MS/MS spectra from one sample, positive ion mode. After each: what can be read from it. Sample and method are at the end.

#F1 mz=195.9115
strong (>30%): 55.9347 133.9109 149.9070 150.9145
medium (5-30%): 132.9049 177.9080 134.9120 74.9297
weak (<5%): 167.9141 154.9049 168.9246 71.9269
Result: Likely inorganic or metal-containing ion.

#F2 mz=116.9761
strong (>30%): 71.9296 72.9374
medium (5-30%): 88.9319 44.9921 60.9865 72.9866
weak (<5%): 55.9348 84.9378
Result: Likely inorganic or metal-containing ion.

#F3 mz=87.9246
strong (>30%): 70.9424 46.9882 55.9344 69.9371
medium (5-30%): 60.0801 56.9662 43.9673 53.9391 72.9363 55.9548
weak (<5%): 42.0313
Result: Likely inorganic or metal-containing ion.

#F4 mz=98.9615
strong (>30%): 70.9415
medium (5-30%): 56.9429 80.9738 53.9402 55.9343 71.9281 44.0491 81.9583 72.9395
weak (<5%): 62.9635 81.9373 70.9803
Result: Likely inorganic or metal-containing ion.

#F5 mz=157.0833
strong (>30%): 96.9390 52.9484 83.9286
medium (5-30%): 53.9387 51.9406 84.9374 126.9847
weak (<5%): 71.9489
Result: Likely inorganic or metal-containing ion.

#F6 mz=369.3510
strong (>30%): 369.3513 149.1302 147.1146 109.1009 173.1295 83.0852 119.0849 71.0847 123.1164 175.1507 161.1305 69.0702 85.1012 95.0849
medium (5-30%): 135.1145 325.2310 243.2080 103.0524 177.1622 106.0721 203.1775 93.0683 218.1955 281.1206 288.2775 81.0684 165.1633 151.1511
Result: Ion formula C27H45+; adduct and structure open. Much of the strong signal is not assigned to this ion.

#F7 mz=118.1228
strong (>30%): 59.0733 44.0501 [C2H6N+ loss of C4H10O] 72.0811 [C4H10N+ loss of C2H6O] 72.9371 58.0656 [C3H8N+ loss of C3H8O] 100.1123 [C6H14N+ loss of H2O]
medium (5-30%): 71.9293 74.0969 [C4H12N+ loss of C2H4O] 118.1224 [precursor] 45.0340 [C2H5O+ loss of C4H11N] 55.9349 46.0657 [C2H8N+ loss of C4H8O] 89.9400 67.9347 73.9376
weak (<5%): 85.9369 59.9309 91.0535 62.9823 46.9883
Result: Likely N,N-Diethylethanolamine, CCN(CC)CCO (C6H15NO, [M+H]+). Class: Organonitrogen compounds.
Structure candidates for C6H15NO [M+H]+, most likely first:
N,N-Diethylethanolamine, CCN(CC)CCO: 84%
not listed: 16%

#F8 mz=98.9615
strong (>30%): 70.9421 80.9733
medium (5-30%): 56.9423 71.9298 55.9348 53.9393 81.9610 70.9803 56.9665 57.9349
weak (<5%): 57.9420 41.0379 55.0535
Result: Likely inorganic or metal-containing ion.

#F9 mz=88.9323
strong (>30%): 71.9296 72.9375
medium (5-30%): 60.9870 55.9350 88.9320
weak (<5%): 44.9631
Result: Likely inorganic or metal-containing ion.

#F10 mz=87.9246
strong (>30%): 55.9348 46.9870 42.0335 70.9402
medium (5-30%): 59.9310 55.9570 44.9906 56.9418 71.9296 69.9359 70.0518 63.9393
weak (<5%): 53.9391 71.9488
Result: Likely inorganic or metal-containing ion.

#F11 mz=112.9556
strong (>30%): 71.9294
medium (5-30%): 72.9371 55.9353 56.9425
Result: Likely inorganic or metal-containing ion.

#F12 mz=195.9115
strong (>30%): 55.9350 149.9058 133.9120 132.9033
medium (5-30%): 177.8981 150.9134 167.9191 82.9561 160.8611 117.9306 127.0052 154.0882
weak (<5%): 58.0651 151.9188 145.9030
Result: Likely inorganic or metal-containing ion.

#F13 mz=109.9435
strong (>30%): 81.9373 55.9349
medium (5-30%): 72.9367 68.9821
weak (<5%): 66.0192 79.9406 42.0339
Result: Likely inorganic or metal-containing ion.

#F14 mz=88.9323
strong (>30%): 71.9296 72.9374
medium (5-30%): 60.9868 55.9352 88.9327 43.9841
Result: Likely inorganic or metal-containing ion.

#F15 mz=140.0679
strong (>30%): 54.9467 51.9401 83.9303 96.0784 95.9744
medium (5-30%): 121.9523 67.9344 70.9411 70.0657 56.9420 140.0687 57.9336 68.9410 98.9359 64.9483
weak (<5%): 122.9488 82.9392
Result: Mass differences fit CO2 to 96.0784. Small ions: 70.0657 C4H8N+. No confident formula. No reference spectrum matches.

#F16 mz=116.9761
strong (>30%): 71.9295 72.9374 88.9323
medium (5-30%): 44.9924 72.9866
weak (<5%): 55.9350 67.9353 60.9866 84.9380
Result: Likely inorganic or metal-containing ion.

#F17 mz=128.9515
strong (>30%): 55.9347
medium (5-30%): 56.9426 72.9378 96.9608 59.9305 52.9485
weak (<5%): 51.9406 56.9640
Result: Likely inorganic or metal-containing ion.

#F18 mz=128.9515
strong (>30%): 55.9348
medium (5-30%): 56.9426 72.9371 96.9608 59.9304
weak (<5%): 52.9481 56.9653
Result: Likely inorganic or metal-containing ion.

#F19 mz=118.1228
strong (>30%): 59.0733 72.9372 58.0657 [C3H8N+ loss of C3H8O] 72.0809 [C4H10N+ loss of C2H6O] 44.0502 [C2H6N+ loss of C4H10O] 45.0342 [C2H5O+ loss of C4H11N] 100.1125 [C6H14N+ loss of H2O]
medium (5-30%): 118.1227 [precursor] 71.9292 74.0962 [C4H12N+ loss of C2H4O] 55.9347 89.9390 46.0653 [C2H8N+ loss of C4H8O] 67.9361 85.9381
weak (<5%): 60.9861 73.9366 70.0640 90.0917 59.9293 55.0544 56.9400
Result: Likely N,N-Diethylethanolamine, CCN(CC)CCO (C6H15NO, [M+H]+). Class: Organonitrogen compounds.
Structure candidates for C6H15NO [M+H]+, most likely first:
N,N-Diethylethanolamine, CCN(CC)CCO: 84%
not listed: 16%

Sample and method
Sample origin: Homo sapiens
Instrument: 6545 Q-TOF LC/MS
Study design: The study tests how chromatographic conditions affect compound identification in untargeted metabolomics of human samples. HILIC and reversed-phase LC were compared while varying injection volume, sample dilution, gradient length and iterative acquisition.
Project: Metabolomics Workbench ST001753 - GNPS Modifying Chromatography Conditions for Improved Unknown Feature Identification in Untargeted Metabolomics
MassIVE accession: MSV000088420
